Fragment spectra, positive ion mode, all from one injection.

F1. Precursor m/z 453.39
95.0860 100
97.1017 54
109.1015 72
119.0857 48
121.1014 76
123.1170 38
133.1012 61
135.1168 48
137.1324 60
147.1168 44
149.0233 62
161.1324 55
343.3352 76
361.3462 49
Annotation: Low-mass fragments fit 123.1170 C9H15+, 121.1014 C9H13+, 119.0857 C9H11+, 109.1015 C8H13+, 97.1017 C7H13+, 95.0860 C7H11+. Formula: undetermined. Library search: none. Observed at 3124 s.

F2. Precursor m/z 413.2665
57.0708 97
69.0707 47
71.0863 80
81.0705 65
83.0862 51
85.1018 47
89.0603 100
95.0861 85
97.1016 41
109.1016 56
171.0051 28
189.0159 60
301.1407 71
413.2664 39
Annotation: Low-mass fragments fit 109.1016 C8H13+, 97.1016 C7H13+, 95.0861 C7H11+, 89.0603 C4H9O2+, 85.1018 C6H13+, 83.0862 C6H11+, 81.0705 C6H9+, 71.0863 C5H11+, 69.0707 C5H9+. Often a marker: 89.0603 (polyethylene glycol unit); isomers are possible. Formula: undetermined. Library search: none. Observed at 3119 s.

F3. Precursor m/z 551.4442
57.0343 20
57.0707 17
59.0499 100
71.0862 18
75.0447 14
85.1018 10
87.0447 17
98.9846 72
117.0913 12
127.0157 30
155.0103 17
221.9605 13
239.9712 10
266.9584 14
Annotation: Low-mass fragments fit 117.0913 C6H13O2+, 87.0447 C4H7O2+, 85.1018 C6H13+, 75.0447 C3H7O2+, 71.0862 C5H11+, 59.0499 C3H7O+, 57.0707 C4H9+, 57.0343 C3H5O+. Formula: undetermined. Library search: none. Observed at 3122 s.

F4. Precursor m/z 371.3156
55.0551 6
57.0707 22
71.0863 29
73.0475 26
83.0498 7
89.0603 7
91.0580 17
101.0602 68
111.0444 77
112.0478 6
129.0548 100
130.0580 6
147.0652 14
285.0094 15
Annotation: Low-mass fragments fit 129.0548 C6H9O3+, 111.0444 C6H7O2+, 101.0602 C5H9O2+, 89.0603 C4H9O2+, 83.0498 C5H7O+, 71.0863 C5H11+. Formula: undetermined. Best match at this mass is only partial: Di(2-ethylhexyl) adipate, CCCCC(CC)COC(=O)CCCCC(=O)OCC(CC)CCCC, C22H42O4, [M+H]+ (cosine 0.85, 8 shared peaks). Observed at 3108 s.

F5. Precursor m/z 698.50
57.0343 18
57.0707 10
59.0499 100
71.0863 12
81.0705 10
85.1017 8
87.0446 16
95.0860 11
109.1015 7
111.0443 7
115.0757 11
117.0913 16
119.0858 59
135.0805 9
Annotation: Low-mass fragments fit 119.0858 C9H11+, 117.0913 C6H13O2+, 115.0757 C6H11O2+, 111.0443 C6H7O2+, 109.1015 C8H13+, 95.0860 C7H11+, 87.0446 C4H7O2+, 85.1017 C6H13+, 81.0705 C6H9+, 71.0863 C5H11+, 59.0499 C3H7O+, 57.0707 C4H9+, 57.0343 C3H5O+. Formula: undetermined. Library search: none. Observed at 3115 s.

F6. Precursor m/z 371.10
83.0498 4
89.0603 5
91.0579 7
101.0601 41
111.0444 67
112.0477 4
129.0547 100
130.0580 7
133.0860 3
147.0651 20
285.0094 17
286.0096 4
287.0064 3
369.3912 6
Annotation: Low-mass fragments fit 111.0444 C6H7O2+, 101.0601 C5H9O2+, 89.0603 C4H9O2+. Formula: undetermined. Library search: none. Observed at 3129 s.

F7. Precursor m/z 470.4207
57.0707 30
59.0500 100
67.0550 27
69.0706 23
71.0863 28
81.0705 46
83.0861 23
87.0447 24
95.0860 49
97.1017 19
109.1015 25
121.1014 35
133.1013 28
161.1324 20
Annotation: Low-mass fragments fit 121.1014 C9H13+, 109.1015 C8H13+, 97.1017 C7H13+, 95.0860 C7H11+, 87.0447 C4H7O2+, 83.0861 C6H11+, 81.0705 C6H9+, 71.0863 C5H11+, 69.0706 C5H9+, 67.0550 C5H7+, 59.0500 C3H7O+, 57.0707 C4H9+. Formula: undetermined. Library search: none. Observed at 3109 s.

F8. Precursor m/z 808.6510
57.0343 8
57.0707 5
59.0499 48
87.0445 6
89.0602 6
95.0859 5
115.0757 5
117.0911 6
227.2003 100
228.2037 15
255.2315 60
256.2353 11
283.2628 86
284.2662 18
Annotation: Low-mass fragments fit 89.0602 C4H9O2+, 87.0445 C4H7O2+, 59.0499 C3H7O+, 57.0707 C4H9+, 57.0343 C3H5O+. Formula: undetermined. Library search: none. Observed at 3121 s.

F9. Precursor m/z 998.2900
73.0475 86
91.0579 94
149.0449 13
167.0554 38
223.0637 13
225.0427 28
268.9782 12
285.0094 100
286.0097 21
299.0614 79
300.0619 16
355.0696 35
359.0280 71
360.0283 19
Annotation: Reads as siloxane background ion. Observed at 3133 s.

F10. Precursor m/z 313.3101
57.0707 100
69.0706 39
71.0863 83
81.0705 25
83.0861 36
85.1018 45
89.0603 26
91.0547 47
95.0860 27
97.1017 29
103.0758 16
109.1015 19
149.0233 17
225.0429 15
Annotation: Low-mass fragments fit 109.1015 C8H13+, 103.0758 C5H11O2+, 97.1017 C7H13+, 95.0860 C7H11+, 91.0547 C7H7+, 89.0603 C4H9O2+, 85.1018 C6H13+, 83.0861 C6H11+, 81.0705 C6H9+, 71.0863 C5H11+, 69.0706 C5H9+. Often a marker: 91.0547 (benzyl or tropylium), 89.0603 (polyethylene glycol unit); isomers are possible. Formula: undetermined. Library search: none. Observed at 3114 s.

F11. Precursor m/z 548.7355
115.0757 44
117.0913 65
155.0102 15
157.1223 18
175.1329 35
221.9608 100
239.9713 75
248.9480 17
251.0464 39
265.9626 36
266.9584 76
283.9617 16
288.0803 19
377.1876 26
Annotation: Low-mass fragments fit 117.0913 C6H13O2+, 115.0757 C6H11O2+. Formula: undetermined. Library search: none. Observed at 3102 s.

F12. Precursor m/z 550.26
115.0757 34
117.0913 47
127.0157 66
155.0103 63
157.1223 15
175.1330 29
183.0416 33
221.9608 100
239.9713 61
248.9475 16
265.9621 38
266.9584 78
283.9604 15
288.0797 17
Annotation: Low-mass fragments fit 117.0913 C6H13O2+, 115.0757 C6H11O2+. Formula: undetermined. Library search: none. Observed at 3125 s.

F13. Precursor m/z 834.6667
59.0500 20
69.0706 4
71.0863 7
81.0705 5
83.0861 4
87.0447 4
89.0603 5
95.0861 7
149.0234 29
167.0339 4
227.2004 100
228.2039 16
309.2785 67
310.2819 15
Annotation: Low-mass fragments fit 95.0861 C7H11+, 81.0705 C6H9+, 71.0863 C5H11+, 59.0500 C3H7O+. Formula: undetermined. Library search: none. Observed at 3127 s.

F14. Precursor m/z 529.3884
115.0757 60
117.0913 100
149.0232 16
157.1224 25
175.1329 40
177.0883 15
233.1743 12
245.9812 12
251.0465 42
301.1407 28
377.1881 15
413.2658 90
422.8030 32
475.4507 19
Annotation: Low-mass fragments fit 117.0913 C6H13O2+, 115.0757 C6H11O2+. Formula: undetermined. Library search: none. Observed at 3122 s.

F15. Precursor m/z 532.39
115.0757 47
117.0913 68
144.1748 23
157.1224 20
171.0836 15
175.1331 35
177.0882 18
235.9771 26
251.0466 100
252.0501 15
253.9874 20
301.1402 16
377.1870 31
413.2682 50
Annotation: Low-mass fragments fit 117.0913 C6H13O2+, 115.0757 C6H11O2+. Formula: undetermined. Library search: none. Observed at 3103 s.

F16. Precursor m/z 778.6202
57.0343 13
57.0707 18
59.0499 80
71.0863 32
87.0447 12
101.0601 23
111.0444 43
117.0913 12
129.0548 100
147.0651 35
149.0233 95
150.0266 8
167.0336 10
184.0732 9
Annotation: Low-mass fragments fit 129.0548 C6H9O3+, 117.0913 C6H13O2+, 111.0444 C6H7O2+, 101.0601 C5H9O2+, 87.0447 C4H7O2+, 71.0863 C5H11+, 59.0499 C3H7O+, 57.0343 C3H5O+. Formula: undetermined. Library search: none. Observed at 3123 s.

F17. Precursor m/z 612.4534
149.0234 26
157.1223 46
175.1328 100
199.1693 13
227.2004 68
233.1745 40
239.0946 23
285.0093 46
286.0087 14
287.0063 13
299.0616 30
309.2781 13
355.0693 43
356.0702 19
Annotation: Formula: undetermined. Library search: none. Observed at 3132 s.

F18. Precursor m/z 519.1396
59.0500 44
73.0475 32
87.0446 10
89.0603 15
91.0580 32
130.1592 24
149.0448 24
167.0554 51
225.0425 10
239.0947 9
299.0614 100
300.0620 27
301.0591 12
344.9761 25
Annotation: Reads as siloxane background ion. Observed at 3120 s.

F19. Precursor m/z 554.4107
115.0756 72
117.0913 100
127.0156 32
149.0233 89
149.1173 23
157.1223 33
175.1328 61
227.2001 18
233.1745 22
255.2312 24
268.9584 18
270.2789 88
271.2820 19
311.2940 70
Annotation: Low-mass fragments fit 117.0913 C6H13O2+, 115.0756 C6H11O2+. Formula: undetermined. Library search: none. Observed at 3110 s.

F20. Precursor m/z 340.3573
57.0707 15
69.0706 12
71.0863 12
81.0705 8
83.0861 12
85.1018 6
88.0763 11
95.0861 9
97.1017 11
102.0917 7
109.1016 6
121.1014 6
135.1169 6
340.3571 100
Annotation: Low-mass fragments fit 121.1014 C9H13+, 109.1016 C8H13+, 102.0917 C5H12NO+, 97.1017 C7H13+, 95.0861 C7H11+, 88.0763 C4H10NO+, 85.1018 C6H13+, 83.0861 C6H11+, 81.0705 C6H9+, 71.0863 C5H11+, 69.0706 C5H9+. Formula: undetermined. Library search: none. Observed at 3105 s.

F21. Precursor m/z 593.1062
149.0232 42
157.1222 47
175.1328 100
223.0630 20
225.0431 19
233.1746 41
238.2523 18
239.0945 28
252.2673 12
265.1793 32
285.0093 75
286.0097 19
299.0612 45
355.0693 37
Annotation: Reads as siloxane background ion. Observed at 3118 s.

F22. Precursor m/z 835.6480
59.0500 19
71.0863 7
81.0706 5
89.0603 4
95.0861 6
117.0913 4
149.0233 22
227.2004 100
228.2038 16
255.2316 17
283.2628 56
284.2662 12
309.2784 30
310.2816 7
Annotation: Low-mass fragments fit 95.0861 C7H11+, 71.0863 C5H11+, 59.0500 C3H7O+. Formula: undetermined. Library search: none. Observed at 3104 s.

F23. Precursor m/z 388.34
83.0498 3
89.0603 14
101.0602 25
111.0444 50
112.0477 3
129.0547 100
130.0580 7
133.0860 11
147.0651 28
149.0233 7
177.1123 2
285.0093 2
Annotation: Low-mass fragments fit 111.0444 C6H7O2+, 101.0602 C5H9O2+, 89.0603 C4H9O2+. Formula: undetermined. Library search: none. Observed at 3101 s.

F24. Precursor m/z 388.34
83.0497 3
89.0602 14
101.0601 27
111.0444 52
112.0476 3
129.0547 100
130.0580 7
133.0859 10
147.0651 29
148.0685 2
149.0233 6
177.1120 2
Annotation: Low-mass fragments fit 111.0444 C6H7O2+, 101.0601 C5H9O2+, 89.0602 C4H9O2+. Formula: undetermined. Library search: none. Observed at 3123 s.

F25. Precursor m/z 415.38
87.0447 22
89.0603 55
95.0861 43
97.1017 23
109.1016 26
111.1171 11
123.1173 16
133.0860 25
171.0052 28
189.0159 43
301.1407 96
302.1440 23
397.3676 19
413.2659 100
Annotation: Low-mass fragments fit 123.1173 C9H15+, 111.1171 C8H15+, 109.1016 C8H13+, 97.1017 C7H13+, 95.0861 C7H11+, 89.0603 C4H9O2+, 87.0447 C4H7O2+. Often a marker: 89.0603 (polyethylene glycol unit); isomers are possible. Formula: undetermined. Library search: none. Observed at 3125 s.

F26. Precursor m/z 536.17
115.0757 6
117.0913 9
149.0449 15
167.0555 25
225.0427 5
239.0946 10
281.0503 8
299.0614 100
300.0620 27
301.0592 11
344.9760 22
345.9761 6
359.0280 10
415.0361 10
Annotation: Reads as siloxane background ion. Observed at 3129 s.

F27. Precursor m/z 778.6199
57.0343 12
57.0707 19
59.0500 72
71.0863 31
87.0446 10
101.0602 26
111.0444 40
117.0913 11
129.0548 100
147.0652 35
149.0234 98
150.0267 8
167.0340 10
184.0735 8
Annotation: Low-mass fragments fit 129.0548 C6H9O3+, 117.0913 C6H13O2+, 111.0444 C6H7O2+, 101.0602 C5H9O2+, 87.0446 C4H7O2+, 71.0863 C5H11+, 59.0500 C3H7O+, 57.0343 C3H5O+. Formula: undetermined. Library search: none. Observed at 3101 s.

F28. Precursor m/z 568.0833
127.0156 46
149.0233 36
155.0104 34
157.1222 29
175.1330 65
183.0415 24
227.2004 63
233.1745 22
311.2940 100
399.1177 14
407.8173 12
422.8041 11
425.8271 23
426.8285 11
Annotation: Formula: undetermined. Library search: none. Observed at 3118 s.

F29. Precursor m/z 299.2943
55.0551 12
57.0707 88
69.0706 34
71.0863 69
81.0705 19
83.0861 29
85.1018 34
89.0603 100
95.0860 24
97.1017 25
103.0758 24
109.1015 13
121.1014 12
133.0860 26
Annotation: Low-mass fragments fit 103.0758 C5H11O2+, 97.1017 C7H13+, 95.0860 C7H11+, 89.0603 C4H9O2+, 85.1018 C6H13+, 83.0861 C6H11+, 81.0705 C6H9+, 71.0863 C5H11+, 69.0706 C5H9+. Often a marker: 89.0603 (polyethylene glycol unit); isomers are possible. Formula: undetermined. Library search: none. Observed at 3110 s.

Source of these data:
Species: Theonella swinhoei
MS platform: Q Exactive
Strain: yellow chemotype
Material: whole sponge
Study: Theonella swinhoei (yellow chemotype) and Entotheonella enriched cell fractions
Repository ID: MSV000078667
